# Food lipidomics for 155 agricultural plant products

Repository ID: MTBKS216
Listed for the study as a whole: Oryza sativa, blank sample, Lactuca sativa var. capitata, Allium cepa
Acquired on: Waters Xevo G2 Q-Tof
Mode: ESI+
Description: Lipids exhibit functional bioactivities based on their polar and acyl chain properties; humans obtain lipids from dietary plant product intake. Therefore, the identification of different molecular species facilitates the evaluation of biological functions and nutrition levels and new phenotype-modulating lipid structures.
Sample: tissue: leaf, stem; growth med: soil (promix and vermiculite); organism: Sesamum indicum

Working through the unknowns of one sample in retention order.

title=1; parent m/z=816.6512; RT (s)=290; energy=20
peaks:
(184.078,49)
(245.233,29)
(262.253,274) C18H32N+
(263.237,60) C18H31O+
(263.254,55)
(280.261,235) C18H34NO+
(281.269,45)
(298.274,100) C18H36NO2+
(356.356,57) C22H46NO2+
(618.580,197) C40H76NO3+
(619.576,80) C44H75O+
(636.590,938) C40H78NO4+
(637.593,455)
(638.553,30)
(638.599,102)
(654.600,999) C40H80NO5+
(655.603,501) C44H79O3+
(656.608,105)
//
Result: A weak lead: HexCer 40:1;O4, C46H89NO10, [M+H]+.

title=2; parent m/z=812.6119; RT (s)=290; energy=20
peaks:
(184.073,999) C5H15NO4P+
(185.077,57)
(812.614,235) precursor
//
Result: C46H87NO8P+; most likely C46H86NO8P as [M+H]+. No structure assigned.

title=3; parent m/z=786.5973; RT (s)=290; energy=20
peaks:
(184.073,999) C5H15NO4P+
(185.077,69)
(786.598,173) precursor
//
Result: Composition C44H85NO8P+; not identified further. Likely class: Glycerophospholipids. This scan alone may not settle the call.

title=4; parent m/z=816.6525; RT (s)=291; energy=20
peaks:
(184.076,71) C12H10NO+
(245.229,43) C18H29+
(262.252,257) C18H32N+
(263.233,39)
(263.249,99)
(280.263,225) C18H34NO+
(281.268,40)
(298.274,92) C18H36NO2+
(356.353,62) C22H46NO2+
(600.572,39)
(618.584,128) C40H76NO3+
(619.583,52) C44H75O+
(636.590,934) C40H78NO4+
(637.593,364)
(638.598,76)
(654.599,999) C40H80NO5+
(655.606,394) C44H79O3+
(656.597,52) C43H78NO3+
//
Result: A weak lead: HexCer 40:1;O4, C46H89NO10, [M+H]+.

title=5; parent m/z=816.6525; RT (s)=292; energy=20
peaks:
(184.067,52)
(184.077,110) C12H10NO+
(262.254,223) C18H32N+
(263.240,85)
(263.256,42)
(280.265,265) C18H34NO+
(281.270,47)
(298.264,99)
(356.348,89) C22H46NO2+
(618.561,57)
(618.591,96) C44H76N+
(619.585,81) C44H75O+
(636.592,999) C40H78NO4+
(637.593,404)
(638.599,48)
(654.598,961) C40H80NO5+
(655.607,405) C44H79O3+
(656.606,107)
//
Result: A weak lead: HexCer 40:1;O4, C46H89NO10, [M+H]+.

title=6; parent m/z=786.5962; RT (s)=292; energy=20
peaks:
(184.073,999) C5H15NO4P+
(185.078,81)
(786.599,133) precursor
//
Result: Best ion formula, uncertain: C44H85NO8P+.

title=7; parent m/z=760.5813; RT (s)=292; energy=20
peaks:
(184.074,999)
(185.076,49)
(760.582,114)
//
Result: C42H83NO8P+; most likely C42H82NO8P as [M+H]+. No structure assigned.

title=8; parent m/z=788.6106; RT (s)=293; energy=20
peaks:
(184.073,999) C5H15NO4P+
(185.077,64)
(788.618,212) precursor
//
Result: Likely the lipid PC 36:1 (C44H86NO8P, [M+H]+).

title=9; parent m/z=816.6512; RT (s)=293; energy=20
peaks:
(184.060,59) C8H10NO4+
(184.074,249)
(185.078,102)
(262.249,160)
(262.261,60)
(280.269,206)
(618.585,156) C40H76NO3+
(619.575,54) C44H75O+
(631.559,58)
(636.589,999) C40H78NO4+
(637.367,55)
(637.584,205) C40H77O5+
(637.608,90) C41H81O4+
(638.601,82)
(654.597,696)
(654.630,149)
(655.606,348) C44H79O3+
(656.601,140)
//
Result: C46H90NO10+; most likely C46H89NO10 as [M+H]+. No structure assigned. This scan alone may not settle the call.

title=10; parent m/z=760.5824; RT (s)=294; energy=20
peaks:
(184.073,999) C5H15NO4P+
(185.077,71)
(760.582,60) precursor
//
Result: Likely the lipid PC 34:1 (C42H82NO8P, [M+H]+).

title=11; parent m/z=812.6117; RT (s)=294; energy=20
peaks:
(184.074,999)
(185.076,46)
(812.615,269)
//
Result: C46H87NO8P+; most likely C46H86NO8P as [M+H]+. No structure assigned.

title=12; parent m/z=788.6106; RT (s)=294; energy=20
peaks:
(184.073,999) C5H15NO4P+
(185.077,65)
(788.616,205) precursor
//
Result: Likely the lipid PC 36:1 (C44H86NO8P, [M+H]+). This scan alone may not settle the call.

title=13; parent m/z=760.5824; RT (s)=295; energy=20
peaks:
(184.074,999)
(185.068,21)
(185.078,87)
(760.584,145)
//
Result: C42H83NO8P+; most likely C42H82NO8P as [M+H]+. No structure assigned.

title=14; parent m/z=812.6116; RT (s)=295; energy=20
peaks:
(184.073,999) C5H15NO4P+
(185.079,55) C9H13O4+
(812.614,251) precursor
//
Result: C46H87NO8P+; most likely C46H86NO8P as [M+H]+. No structure assigned. This scan alone may not settle the call.

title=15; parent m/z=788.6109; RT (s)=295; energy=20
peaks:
(184.073,999) C5H15NO4P+
(185.079,68)
(788.611,193) precursor
//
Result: Likely the lipid PC 36:1 (C44H86NO8P, [M+H]+). This scan alone may not settle the call.
